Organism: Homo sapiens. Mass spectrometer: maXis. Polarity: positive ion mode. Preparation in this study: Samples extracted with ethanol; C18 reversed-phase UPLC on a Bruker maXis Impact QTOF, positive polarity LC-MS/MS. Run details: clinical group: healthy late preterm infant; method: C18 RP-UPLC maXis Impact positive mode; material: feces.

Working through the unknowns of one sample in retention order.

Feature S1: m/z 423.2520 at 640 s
strong (>30%): 152.9957 [C3H6O5P+] 162.9801 [C4H4O5P+] 180.9911 [C4H6O6P+]
medium (5-30%): 134.9853 [C3H4O4P+] 181.9955 199.0014 420.4212 421.4214
weak (<5%): 80.0502 154.0009 171.0053 332.3392 360.3716 382.4088 421.2393
Call: Tentatively dibutyl 2-dibutoxyphosphorylbutanedioate, CCCCOC(=O)CC(C(=O)OCCCC)P(=O)(OCCCC)OCCCC (C20H39O7P, [M+H]+). This scan alone may not settle the call.
Chance of each structure for C20H39O7P [M+H]+: dibutyl 2-dibutoxyphosphorylbutanedioate, CCCCOC(=O)CC(C(=O)OCCCC)P(=O)(OCCCC)OCCCC 57%; other 43%

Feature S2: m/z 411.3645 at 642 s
strong (>30%): 411.3647 [precursor]
medium (5-30%): 81.0692 [C6H9+] 107.0485 [C7H7O+] 157.1015 [C12H13+]
weak (<5%): 93.0697 [C7H9+] 95.0854 [C7H11+] 107.0826 109.1019 [C8H13+] 123.1160 [C9H15+] 135.1176 [C10H15+] 147.1155 [C11H15+] 149.0988 149.1339 [C11H17+] 159.1150 161.1312 [C12H17+] 175.1130 [C12H15O+] 303.2752 393.3571
Call: Ion formula probably C29H47O+.
Chance of each structure for C29H46O [M+H]+: C=C(CCC(C)C1CC1C)C1CCC2C3CC=C4CC(O)CCC4(C)C3CCC12C 10%; Stigmasta-7,22E,25-trien-3beta-ol, C=C(C)C(C=CC(C)C1CCC2C3=CCC4CC(O)CCC4(C)C3CCC21C)CC 9%; C=C(C)C(C=CC(C)C1CCC2C3=CCC4CCCC(O)C4(C)C3CCC21C)CC 8%; other 73%

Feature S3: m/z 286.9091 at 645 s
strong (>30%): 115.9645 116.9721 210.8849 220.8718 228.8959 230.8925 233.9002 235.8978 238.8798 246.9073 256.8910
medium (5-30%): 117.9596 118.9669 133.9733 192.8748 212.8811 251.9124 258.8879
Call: Reads as inorganic or metal-containing ion.

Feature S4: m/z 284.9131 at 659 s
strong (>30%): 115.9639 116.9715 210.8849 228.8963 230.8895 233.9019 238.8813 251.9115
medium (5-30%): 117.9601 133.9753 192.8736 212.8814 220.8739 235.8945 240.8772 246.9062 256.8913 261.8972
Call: Reads as inorganic or metal-containing ion.

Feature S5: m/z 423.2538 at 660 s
strong (>30%): 152.9947 [C3H6O5P+] 180.9906 [C4H6O6P+]
medium (5-30%): 134.9853 [C3H4O4P+] 162.9801 [C4H4O5P+] 170.1574 199.0021 256.2634
weak (<5%): 133.9763 172.1656 181.9957 200.2067 421.2307
Call: Tentatively dibutyl 2-dibutoxyphosphorylbutanedioate, CCCCOC(=O)CC(C(=O)OCCCC)P(=O)(OCCCC)OCCCC (C20H39O7P, [M+H]+). This scan alone may not settle the call.
Chance of each structure for C20H39O7P [M+H]+: dibutyl 2-dibutoxyphosphorylbutanedioate, CCCCOC(=O)CC(C(=O)OCCCC)P(=O)(OCCCC)OCCCC 58%; other 42%

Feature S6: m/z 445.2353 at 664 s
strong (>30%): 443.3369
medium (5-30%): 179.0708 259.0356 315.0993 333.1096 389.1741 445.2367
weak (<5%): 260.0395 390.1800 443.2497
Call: Ion formula probably C20H39NaO7P+. This scan alone may not settle the call. Some main peaks are unassigned, so the spectrum may be mixed.

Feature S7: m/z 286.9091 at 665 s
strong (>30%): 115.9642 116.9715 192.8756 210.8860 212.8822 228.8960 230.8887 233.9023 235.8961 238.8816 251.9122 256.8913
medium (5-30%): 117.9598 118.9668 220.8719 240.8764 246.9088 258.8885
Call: Reads as inorganic or metal-containing ion.

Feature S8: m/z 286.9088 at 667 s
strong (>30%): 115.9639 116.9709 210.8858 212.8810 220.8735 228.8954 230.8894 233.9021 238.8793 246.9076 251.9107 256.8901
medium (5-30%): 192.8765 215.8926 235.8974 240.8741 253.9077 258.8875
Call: Reads as inorganic or metal-containing ion.
